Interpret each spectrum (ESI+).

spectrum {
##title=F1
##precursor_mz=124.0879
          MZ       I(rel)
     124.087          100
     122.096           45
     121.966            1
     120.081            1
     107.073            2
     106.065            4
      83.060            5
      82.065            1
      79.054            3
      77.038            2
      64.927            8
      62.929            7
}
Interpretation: Best ion formula, uncertain: C6H10N3+. Eluted at 24.2 min.

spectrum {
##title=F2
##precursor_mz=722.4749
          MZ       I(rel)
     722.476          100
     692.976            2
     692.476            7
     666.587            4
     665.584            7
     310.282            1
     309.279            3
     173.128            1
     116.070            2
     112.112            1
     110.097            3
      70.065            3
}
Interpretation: Small ions: 116.070 C5H10NO2+, 112.112 C7H14N+, 70.065 C4H8N+. Formula: undetermined. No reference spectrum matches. Eluted at 26.1 min.

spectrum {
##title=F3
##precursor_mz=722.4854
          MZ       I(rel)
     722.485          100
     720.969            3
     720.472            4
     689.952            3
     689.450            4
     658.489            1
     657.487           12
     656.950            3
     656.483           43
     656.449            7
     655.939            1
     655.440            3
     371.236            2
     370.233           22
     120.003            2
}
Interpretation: Candidate ion formulas, none certain: C40H68NO10+ 0.13. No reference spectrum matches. Eluted at 23.3 min.

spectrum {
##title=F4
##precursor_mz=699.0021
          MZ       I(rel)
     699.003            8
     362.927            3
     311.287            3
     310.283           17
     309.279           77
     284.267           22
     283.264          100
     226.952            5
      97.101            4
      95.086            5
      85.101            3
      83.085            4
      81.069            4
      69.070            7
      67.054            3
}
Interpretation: Small ions: 95.086 C7H11+, 69.070 C5H9+. Formula: undetermined. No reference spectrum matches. Eluted at 26.2 min.

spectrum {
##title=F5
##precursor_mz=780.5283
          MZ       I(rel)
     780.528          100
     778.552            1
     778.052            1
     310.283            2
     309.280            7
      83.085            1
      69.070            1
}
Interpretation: Small ions: 83.085 C6H11+, 69.070 C5H9+. Formula: undetermined. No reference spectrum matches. Eluted at 27.0 min.

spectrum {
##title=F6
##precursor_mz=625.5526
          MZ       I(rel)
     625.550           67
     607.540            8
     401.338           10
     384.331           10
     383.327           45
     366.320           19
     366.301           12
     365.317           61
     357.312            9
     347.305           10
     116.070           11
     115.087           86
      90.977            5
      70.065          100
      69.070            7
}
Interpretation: C37H73N2O5+; most likely C37H72N2O5 as [M+H]+. No structure assigned. Likely class: Carboxylic acids and derivatives. Eluted at 27.4 min.
Possible structures for C37H72N2O5 [M+H]+ (probability): Ornithine-containing lipid, CC(C)CCCCCCCCCCCC(=O)OC(CCCCCCCCCCCC(C)C)CC(=O)NC(CCCN)C(=O)O (0.13); not listed (0.87)

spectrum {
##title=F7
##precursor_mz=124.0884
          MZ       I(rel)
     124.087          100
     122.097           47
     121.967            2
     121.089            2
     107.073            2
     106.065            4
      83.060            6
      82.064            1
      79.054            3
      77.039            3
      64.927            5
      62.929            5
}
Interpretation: Best ion formula, uncertain: C6H10N3+. Eluted at 27.1 min.

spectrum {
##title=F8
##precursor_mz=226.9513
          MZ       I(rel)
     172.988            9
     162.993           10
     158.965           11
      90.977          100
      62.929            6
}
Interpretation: Likely inorganic or metal-containing ion. Eluted at 24.9 min.

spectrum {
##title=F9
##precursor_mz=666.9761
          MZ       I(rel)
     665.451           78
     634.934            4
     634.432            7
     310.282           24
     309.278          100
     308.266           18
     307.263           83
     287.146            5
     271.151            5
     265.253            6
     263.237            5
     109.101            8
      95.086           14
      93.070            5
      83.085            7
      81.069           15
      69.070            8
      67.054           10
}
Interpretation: Small ions: 83.085 C6H11+, 69.070 C5H9+. Formula: undetermined. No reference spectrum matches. Eluted at 24.7 min.

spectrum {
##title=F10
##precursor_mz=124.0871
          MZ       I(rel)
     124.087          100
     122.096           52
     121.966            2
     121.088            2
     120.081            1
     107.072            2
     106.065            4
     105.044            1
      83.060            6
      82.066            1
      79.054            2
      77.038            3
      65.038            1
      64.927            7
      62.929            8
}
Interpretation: Best ion formula, uncertain: C6H10N3+. Eluted at 25.9 min.

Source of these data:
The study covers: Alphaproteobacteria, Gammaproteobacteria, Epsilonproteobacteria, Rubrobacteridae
MS platform: maXis
Sample: extract: acetone extract of biomass; material: bacterial cells; method: C18 reversed phase, positive ESI, maXis QToF
Project: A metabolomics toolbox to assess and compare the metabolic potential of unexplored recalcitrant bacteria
Tags: recalcitrant bacteria, marine bacteria, soil bacteria, novel bacteria species
MassIVE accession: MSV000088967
